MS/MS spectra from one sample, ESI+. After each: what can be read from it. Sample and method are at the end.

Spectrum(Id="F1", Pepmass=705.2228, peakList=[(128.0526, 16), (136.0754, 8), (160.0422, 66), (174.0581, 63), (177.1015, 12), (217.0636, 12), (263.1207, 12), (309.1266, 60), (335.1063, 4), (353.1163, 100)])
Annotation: Ion formula probably C32H41N4O10S2+. Likely class: Carboxylic acids and derivatives. Eluted at 4.8 min.
Peak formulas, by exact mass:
m/z 128.0526 C6H10NS+
m/z 136.0754 C8H10NO+
m/z 160.0422 C6H10NO2S+
m/z 174.0581 C7H12NO2S+
m/z 177.1015 C10H13N2O+
m/z 263.1207 C14H19N2OS+
m/z 309.1266 C23H17O+
m/z 353.1163 C24H17O3+

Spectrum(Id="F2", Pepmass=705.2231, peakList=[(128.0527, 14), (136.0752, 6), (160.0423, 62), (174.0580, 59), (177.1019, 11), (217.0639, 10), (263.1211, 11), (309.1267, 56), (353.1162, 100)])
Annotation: Ion formula probably C32H41N4O10S2+. Likely class: Carboxylic acids and derivatives. Eluted at 4.8 min.
Peak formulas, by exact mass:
m/z 128.0527 C6H10NS+
m/z 136.0752 C8H10NO+
m/z 160.0423 C6H10NO2S+
m/z 174.0580 C7H12NO2S+
m/z 177.1019 C10H13N2O+
m/z 263.1211 C14H19N2OS+
m/z 309.1267 C23H17O+

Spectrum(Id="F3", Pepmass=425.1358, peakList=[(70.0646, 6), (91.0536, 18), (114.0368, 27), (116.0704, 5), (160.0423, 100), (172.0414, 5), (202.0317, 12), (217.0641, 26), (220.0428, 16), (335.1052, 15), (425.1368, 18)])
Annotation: Tentatively Furbucillin, CC(C)CC(OC(=O)c1ccco1)C(=O)NC1C(=O)N2C1SC(C)(C)C2C(=O)O or a related isomer (C19H24N2O7S, [M+H]+). A better scan would help confirm this. Eluted at 5.2 min.
Peak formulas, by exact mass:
m/z 70.0646 C4H8N+
m/z 91.0536 C7H7+
m/z 114.0368 C5H8NS+
m/z 116.0704 C5H10NO2+
m/z 160.0423 C6H10NO2S+
m/z 172.0414 C7H10NO2S+
m/z 202.0317 C11H8NOS+
m/z 220.0428 C11H10NO2S+
m/z 335.1052 C16H19N2O4S+ loss of C3H6O3
m/z 425.1368 C19H25N2O7S+ (precursor)
Chance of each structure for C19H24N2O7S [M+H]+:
0.64 Furbucillin, CC(C)CC(OC(=O)c1ccco1)C(=O)NC1C(=O)N2C1SC(C)(C)C2C(=O)O
0.36 something else

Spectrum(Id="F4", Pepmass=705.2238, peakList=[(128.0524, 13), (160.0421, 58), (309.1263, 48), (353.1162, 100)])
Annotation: Ion formula probably C32H41N4O10S2+. A better scan would help confirm this. Eluted at 4.5 min.
Peak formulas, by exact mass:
m/z 128.0524 C6H10NS+
m/z 160.0421 C6H10NO2S+

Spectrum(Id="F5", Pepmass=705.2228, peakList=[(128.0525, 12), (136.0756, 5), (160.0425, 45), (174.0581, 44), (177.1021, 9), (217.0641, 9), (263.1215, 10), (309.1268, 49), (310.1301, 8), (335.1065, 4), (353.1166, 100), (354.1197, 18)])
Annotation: Ion formula probably C32H41N4O10S2+. Likely class: Carboxylic acids and derivatives. Eluted at 5.0 min.
Peak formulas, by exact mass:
m/z 128.0525 C6H10NS+
m/z 136.0756 C8H10NO+
m/z 160.0425 C6H10NO2S+
m/z 174.0581 C7H12NO2S+
m/z 177.1021 C10H13N2O+
m/z 309.1268 C23H17O+
m/z 335.1065 C12H19N2O9+
m/z 353.1166 C24H17O3+

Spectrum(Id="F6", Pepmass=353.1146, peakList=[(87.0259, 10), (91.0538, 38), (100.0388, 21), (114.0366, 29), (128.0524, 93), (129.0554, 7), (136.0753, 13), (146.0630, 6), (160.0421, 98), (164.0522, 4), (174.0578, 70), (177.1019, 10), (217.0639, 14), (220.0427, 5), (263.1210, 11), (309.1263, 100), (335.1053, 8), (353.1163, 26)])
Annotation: Likely Benzylpenicilloic acid, CC1(C)SC(C(NC(=O)Cc2ccccc2)C(=O)O)NC1C(=O)O (C16H20N2O5S, [M+H]+). Likely class: Carboxylic acids and derivatives. Eluted at 5.1 min.
Peak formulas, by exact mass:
m/z 87.0259 C4H7S+
m/z 91.0538 C7H7+ benzyl/tropylium
m/z 100.0388 C4H6NO2+
m/z 114.0366 C5H8NS+
m/z 128.0524 C6H10NS+
m/z 136.0753 C8H10NO+ from *NC(=O)Cc1ccccc1
m/z 146.0630 C6H12NOS+
m/z 160.0421 C6H10NO2S+ from *C1NC(C(=O)O)C(C)(C)S1
m/z 164.0522 C9H10NS+
m/z 174.0578 C7H12NO2S+
m/z 177.1019 C10H13N2O+
m/z 217.0639 C8H13N2O3S+
m/z 220.0427 C11H10NO2S+
m/z 263.1210 C14H19N2OS+ loss of C2H2O4
m/z 309.1263 C15H21N2O3S+ loss of CO2
m/z 335.1053 C16H19N2O4S+ loss of H2O
m/z 353.1163 C16H21N2O5S+ (precursor)
Chance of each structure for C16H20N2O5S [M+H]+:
0.70 Benzylpenicilloic acid, CC1(C)SC(C(NC(=O)Cc2ccccc2)C(=O)O)NC1C(=O)O
0.07 CC1(C)C(C(=O)O)N2C(=O)C(NC(=O)Cc3ccccc3)C2[SH]1O
0.23 something else

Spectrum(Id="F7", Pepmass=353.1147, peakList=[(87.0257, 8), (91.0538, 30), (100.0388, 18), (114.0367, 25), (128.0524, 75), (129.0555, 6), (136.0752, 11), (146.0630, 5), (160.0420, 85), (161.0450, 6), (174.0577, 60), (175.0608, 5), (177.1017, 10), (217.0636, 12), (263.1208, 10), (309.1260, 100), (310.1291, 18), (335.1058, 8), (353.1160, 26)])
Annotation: Likely Benzylpenicilloic acid, CC1(C)SC(C(NC(=O)Cc2ccccc2)C(=O)O)NC1C(=O)O (C16H20N2O5S, [M+H]+). Likely class: Carboxylic acids and derivatives. Eluted at 4.8 min.
Peak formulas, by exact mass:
m/z 87.0257 C4H7S+
m/z 91.0538 C7H7+ benzyl/tropylium
m/z 100.0388 C4H6NO2+
m/z 114.0367 C5H8NS+
m/z 128.0524 C6H10NS+
m/z 136.0752 C8H10NO+ from *NC(=O)Cc1ccccc1
m/z 146.0630 C6H12NOS+
m/z 160.0420 C6H10NO2S+ from *C1NC(C(=O)O)C(C)(C)S1
m/z 174.0577 C7H12NO2S+
m/z 177.1017 C10H13N2O+
m/z 217.0636 C8H13N2O3S+
m/z 263.1208 C14H19N2OS+ loss of C2H2O4
m/z 309.1260 C15H21N2O3S+ loss of CO2
m/z 353.1160 C16H21N2O5S+ (precursor)
Chance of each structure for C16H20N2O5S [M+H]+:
0.70 Benzylpenicilloic acid, CC1(C)SC(C(NC(=O)Cc2ccccc2)C(=O)O)NC1C(=O)O
0.07 CC1(C)C(C(=O)O)N2C(=O)C(NC(=O)Cc3ccccc3)C2[SH]1O
0.23 something else

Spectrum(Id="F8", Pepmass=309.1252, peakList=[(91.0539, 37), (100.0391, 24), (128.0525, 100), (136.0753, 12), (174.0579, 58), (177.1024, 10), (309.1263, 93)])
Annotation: Likely benzylpenilloic acid, CC1(C)SC(CNC(=O)Cc2ccccc2)NC1C(=O)O (C15H20N2O3S, [M+H]+). Likely class: Carboxylic acids and derivatives. Eluted at 4.4 min.
Peak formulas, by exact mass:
m/z 91.0539 C7H7+ benzyl/tropylium
m/z 100.0391 C4H6NO2+
m/z 128.0525 C6H10NS+
m/z 136.0753 C8H10NO+ from *NC(=O)Cc1ccccc1
m/z 174.0579 C7H12NO2S+ from *CC1NC(C(=O)O)C(C)(C)S1
m/z 177.1024 C10H13N2O+
m/z 309.1263 C15H21N2O3S+ (precursor)
Chance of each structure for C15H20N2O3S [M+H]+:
0.78 benzylpenilloic acid, CC1(C)SC(CNC(=O)Cc2ccccc2)NC1C(=O)O
0.22 something else

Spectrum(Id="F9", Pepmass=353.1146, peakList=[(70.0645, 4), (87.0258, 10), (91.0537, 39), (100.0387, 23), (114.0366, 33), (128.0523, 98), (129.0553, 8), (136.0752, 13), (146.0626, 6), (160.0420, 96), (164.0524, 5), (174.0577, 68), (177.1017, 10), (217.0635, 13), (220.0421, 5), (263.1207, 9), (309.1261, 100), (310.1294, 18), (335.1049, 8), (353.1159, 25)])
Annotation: Likely Benzylpenicilloic acid, CC1(C)SC(C(NC(=O)Cc2ccccc2)C(=O)O)NC1C(=O)O (C16H20N2O5S, [M+H]+). Likely class: Carboxylic acids and derivatives. Eluted at 4.6 min.
Peak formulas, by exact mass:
m/z 70.0645 C4H8N+
m/z 87.0258 C4H7S+
m/z 91.0537 C7H7+ benzyl/tropylium
m/z 100.0387 C4H6NO2+
m/z 114.0366 C5H8NS+
m/z 128.0523 C6H10NS+
m/z 136.0752 C8H10NO+ from *NC(=O)Cc1ccccc1
m/z 146.0626 C6H12NOS+
m/z 160.0420 C6H10NO2S+ from *C1NC(C(=O)O)C(C)(C)S1
m/z 164.0524 C9H10NS+
m/z 174.0577 C7H12NO2S+
m/z 177.1017 C10H13N2O+
m/z 217.0635 C8H13N2O3S+
m/z 220.0421 C11H10NO2S+
m/z 263.1207 C14H19N2OS+ loss of C2H2O4
m/z 309.1261 C15H21N2O3S+ loss of CO2
m/z 335.1049 C16H19N2O4S+ loss of H2O
m/z 353.1159 C16H21N2O5S+ (precursor)
Chance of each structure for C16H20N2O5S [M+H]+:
0.70 Benzylpenicilloic acid, CC1(C)SC(C(NC(=O)Cc2ccccc2)C(=O)O)NC1C(=O)O
0.07 CC1(C)C(C(=O)O)N2C(=O)C(NC(=O)Cc3ccccc3)C2[SH]1O
0.23 something else

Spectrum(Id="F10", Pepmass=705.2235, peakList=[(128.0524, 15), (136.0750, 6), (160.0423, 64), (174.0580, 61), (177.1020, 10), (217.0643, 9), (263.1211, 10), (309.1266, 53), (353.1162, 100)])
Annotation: Ion formula probably C32H41N4O10S2+. Likely class: Carboxylic acids and derivatives. Eluted at 4.8 min.
Peak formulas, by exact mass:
m/z 128.0524 C6H10NS+
m/z 136.0750 C8H10NO+
m/z 160.0423 C6H10NO2S+
m/z 174.0580 C7H12NO2S+
m/z 177.1020 C10H13N2O+
m/z 263.1211 C14H19N2OS+
m/z 309.1266 C23H17O+

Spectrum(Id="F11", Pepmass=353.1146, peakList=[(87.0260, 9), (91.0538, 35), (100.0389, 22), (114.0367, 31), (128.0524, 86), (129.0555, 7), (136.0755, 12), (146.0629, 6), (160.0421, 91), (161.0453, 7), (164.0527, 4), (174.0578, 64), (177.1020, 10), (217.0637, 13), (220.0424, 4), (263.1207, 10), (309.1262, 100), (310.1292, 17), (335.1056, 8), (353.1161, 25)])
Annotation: Likely Benzylpenicilloic acid, CC1(C)SC(C(NC(=O)Cc2ccccc2)C(=O)O)NC1C(=O)O (C16H20N2O5S, [M+H]+). Likely class: Carboxylic acids and derivatives. Eluted at 5.1 min.
Peak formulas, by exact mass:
m/z 87.0260 C4H7S+
m/z 91.0538 C7H7+ benzyl/tropylium
m/z 100.0389 C4H6NO2+
m/z 114.0367 C5H8NS+
m/z 128.0524 C6H10NS+
m/z 136.0755 C8H10NO+ from *NC(=O)Cc1ccccc1
m/z 146.0629 C6H12NOS+
m/z 160.0421 C6H10NO2S+ from *C1NC(C(=O)O)C(C)(C)S1
m/z 164.0527 C9H10NS+
m/z 174.0578 C7H12NO2S+
m/z 177.1020 C10H13N2O+
m/z 217.0637 C8H13N2O3S+
m/z 220.0424 C11H10NO2S+
m/z 263.1207 C14H19N2OS+ loss of C2H2O4
m/z 309.1262 C15H21N2O3S+ loss of CO2
m/z 335.1056 C16H19N2O4S+ loss of H2O
m/z 353.1161 C16H21N2O5S+ (precursor)
Chance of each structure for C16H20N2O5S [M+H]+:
0.70 Benzylpenicilloic acid, CC1(C)SC(C(NC(=O)Cc2ccccc2)C(=O)O)NC1C(=O)O
0.07 CC1(C)C(C(=O)O)N2C(=O)C(NC(=O)Cc3ccccc3)C2[SH]1O
0.23 something else

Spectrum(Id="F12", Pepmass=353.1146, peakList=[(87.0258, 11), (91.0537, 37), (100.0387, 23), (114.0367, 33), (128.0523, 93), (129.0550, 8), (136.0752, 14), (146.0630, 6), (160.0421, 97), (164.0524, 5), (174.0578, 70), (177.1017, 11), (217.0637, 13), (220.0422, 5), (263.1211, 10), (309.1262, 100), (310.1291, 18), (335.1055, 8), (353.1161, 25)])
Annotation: Likely Benzylpenicilloic acid, CC1(C)SC(C(NC(=O)Cc2ccccc2)C(=O)O)NC1C(=O)O (C16H20N2O5S, [M+H]+). Likely class: Carboxylic acids and derivatives. Eluted at 4.6 min.
Peak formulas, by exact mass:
m/z 87.0258 C4H7S+
m/z 91.0537 C7H7+ benzyl/tropylium
m/z 100.0387 C4H6NO2+
m/z 114.0367 C5H8NS+
m/z 128.0523 C6H10NS+
m/z 136.0752 C8H10NO+ from *NC(=O)Cc1ccccc1
m/z 146.0630 C6H12NOS+
m/z 160.0421 C6H10NO2S+ from *C1NC(C(=O)O)C(C)(C)S1
m/z 164.0524 C9H10NS+
m/z 174.0578 C7H12NO2S+
m/z 177.1017 C10H13N2O+
m/z 217.0637 C8H13N2O3S+
m/z 220.0422 C11H10NO2S+
m/z 263.1211 C14H19N2OS+ loss of C2H2O4
m/z 309.1262 C15H21N2O3S+ loss of CO2
m/z 335.1055 C16H19N2O4S+ loss of H2O
m/z 353.1161 C16H21N2O5S+ (precursor)
Chance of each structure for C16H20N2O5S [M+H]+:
0.70 Benzylpenicilloic acid, CC1(C)SC(C(NC(=O)Cc2ccccc2)C(=O)O)NC1C(=O)O
0.07 CC1(C)C(C(=O)O)N2C(=O)C(NC(=O)Cc3ccccc3)C2[SH]1O
0.23 something else

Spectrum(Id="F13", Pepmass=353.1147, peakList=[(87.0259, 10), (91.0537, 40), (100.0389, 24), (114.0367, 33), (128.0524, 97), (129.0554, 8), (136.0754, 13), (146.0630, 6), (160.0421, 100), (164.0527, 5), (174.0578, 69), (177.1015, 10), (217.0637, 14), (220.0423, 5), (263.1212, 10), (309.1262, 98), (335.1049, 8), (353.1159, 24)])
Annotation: Likely Benzylpenicilloic acid, CC1(C)SC(C(NC(=O)Cc2ccccc2)C(=O)O)NC1C(=O)O (C16H20N2O5S, [M+H]+). Likely class: Carboxylic acids and derivatives. Eluted at 5.2 min.
Peak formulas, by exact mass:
m/z 87.0259 C4H7S+
m/z 91.0537 C7H7+ benzyl/tropylium
m/z 100.0389 C4H6NO2+
m/z 114.0367 C5H8NS+
m/z 128.0524 C6H10NS+
m/z 136.0754 C8H10NO+ from *NC(=O)Cc1ccccc1
m/z 146.0630 C6H12NOS+
m/z 160.0421 C6H10NO2S+ from *C1NC(C(=O)O)C(C)(C)S1
m/z 164.0527 C9H10NS+
m/z 174.0578 C7H12NO2S+
m/z 177.1015 C10H13N2O+
m/z 217.0637 C8H13N2O3S+
m/z 220.0423 C11H10NO2S+
m/z 309.1262 C15H21N2O3S+ loss of CO2
m/z 335.1049 C16H19N2O4S+ loss of H2O
m/z 353.1159 C16H21N2O5S+ (precursor)
Chance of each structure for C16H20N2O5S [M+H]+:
0.70 Benzylpenicilloic acid, CC1(C)SC(C(NC(=O)Cc2ccccc2)C(=O)O)NC1C(=O)O
0.07 CC1(C)C(C(=O)O)N2C(=O)C(NC(=O)Cc3ccccc3)C2[SH]1O
0.23 something else

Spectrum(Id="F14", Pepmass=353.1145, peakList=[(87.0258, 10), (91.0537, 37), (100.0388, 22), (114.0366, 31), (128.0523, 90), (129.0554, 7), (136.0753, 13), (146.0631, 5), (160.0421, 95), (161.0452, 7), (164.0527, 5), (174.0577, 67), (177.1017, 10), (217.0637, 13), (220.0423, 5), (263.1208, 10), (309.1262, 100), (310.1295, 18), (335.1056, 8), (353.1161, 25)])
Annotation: Likely Benzylpenicilloic acid, CC1(C)SC(C(NC(=O)Cc2ccccc2)C(=O)O)NC1C(=O)O (C16H20N2O5S, [M+H]+). Likely class: Carboxylic acids and derivatives. Eluted at 4.6 min.
Peak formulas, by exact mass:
m/z 87.0258 C4H7S+
m/z 91.0537 C7H7+ benzyl/tropylium
m/z 100.0388 C4H6NO2+
m/z 114.0366 C5H8NS+
m/z 128.0523 C6H10NS+
m/z 136.0753 C8H10NO+ from *NC(=O)Cc1ccccc1
m/z 146.0631 C6H12NOS+
m/z 160.0421 C6H10NO2S+ from *C1NC(C(=O)O)C(C)(C)S1
m/z 164.0527 C9H10NS+
m/z 174.0577 C7H12NO2S+
m/z 177.1017 C10H13N2O+
m/z 217.0637 C8H13N2O3S+
m/z 220.0423 C11H10NO2S+
m/z 263.1208 C14H19N2OS+ loss of C2H2O4
m/z 309.1262 C15H21N2O3S+ loss of CO2
m/z 335.1056 C16H19N2O4S+ loss of H2O
m/z 353.1161 C16H21N2O5S+ (precursor)
Chance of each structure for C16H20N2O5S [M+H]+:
0.70 Benzylpenicilloic acid, CC1(C)SC(C(NC(=O)Cc2ccccc2)C(=O)O)NC1C(=O)O
0.07 CC1(C)C(C(=O)O)N2C(=O)C(NC(=O)Cc3ccccc3)C2[SH]1O
0.23 something else

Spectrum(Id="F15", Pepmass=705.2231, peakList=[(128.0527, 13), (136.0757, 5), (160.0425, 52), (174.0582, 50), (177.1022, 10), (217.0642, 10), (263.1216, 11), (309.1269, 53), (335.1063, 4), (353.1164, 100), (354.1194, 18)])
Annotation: Ion formula probably C32H41N4O10S2+. Likely class: Carboxylic acids and derivatives. Eluted at 5.0 min.
Peak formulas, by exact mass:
m/z 128.0527 C6H10NS+
m/z 136.0757 C8H10NO+
m/z 160.0425 C6H10NO2S+
m/z 174.0582 C7H12NO2S+
m/z 177.1022 C10H13N2O+
m/z 309.1269 C23H17O+
m/z 353.1164 C24H17O3+

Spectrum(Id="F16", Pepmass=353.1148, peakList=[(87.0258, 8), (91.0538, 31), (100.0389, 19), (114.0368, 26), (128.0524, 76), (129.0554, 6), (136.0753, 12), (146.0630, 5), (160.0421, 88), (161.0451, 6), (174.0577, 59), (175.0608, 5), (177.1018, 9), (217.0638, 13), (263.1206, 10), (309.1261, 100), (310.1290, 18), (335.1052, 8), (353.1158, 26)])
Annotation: Likely Benzylpenicilloic acid, CC1(C)SC(C(NC(=O)Cc2ccccc2)C(=O)O)NC1C(=O)O (C16H20N2O5S, [M+H]+). Likely class: Carboxylic acids and derivatives. Eluted at 4.9 min.
Peak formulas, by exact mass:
m/z 87.0258 C4H7S+
m/z 91.0538 C7H7+ benzyl/tropylium
m/z 100.0389 C4H6NO2+
m/z 114.0368 C5H8NS+
m/z 128.0524 C6H10NS+
m/z 136.0753 C8H10NO+ from *NC(=O)Cc1ccccc1
m/z 146.0630 C6H12NOS+
m/z 160.0421 C6H10NO2S+ from *C1NC(C(=O)O)C(C)(C)S1
m/z 174.0577 C7H12NO2S+
m/z 177.1018 C10H13N2O+
m/z 217.0638 C8H13N2O3S+
m/z 263.1206 C14H19N2OS+ loss of C2H2O4
m/z 309.1261 C15H21N2O3S+ loss of CO2
m/z 335.1052 C16H19N2O4S+ loss of H2O
m/z 353.1158 C16H21N2O5S+ (precursor)
Chance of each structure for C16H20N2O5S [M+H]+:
0.70 Benzylpenicilloic acid, CC1(C)SC(C(NC(=O)Cc2ccccc2)C(=O)O)NC1C(=O)O
0.07 CC1(C)C(C(=O)O)N2C(=O)C(NC(=O)Cc3ccccc3)C2[SH]1O
0.23 something else

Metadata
Organism: Mus musculus
MS platform: impact II
Preparation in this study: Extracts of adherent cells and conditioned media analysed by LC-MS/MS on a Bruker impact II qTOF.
Time: 24 h post exposure
Strain: LA-4
Treatment: unexposed control
Material: cells
Data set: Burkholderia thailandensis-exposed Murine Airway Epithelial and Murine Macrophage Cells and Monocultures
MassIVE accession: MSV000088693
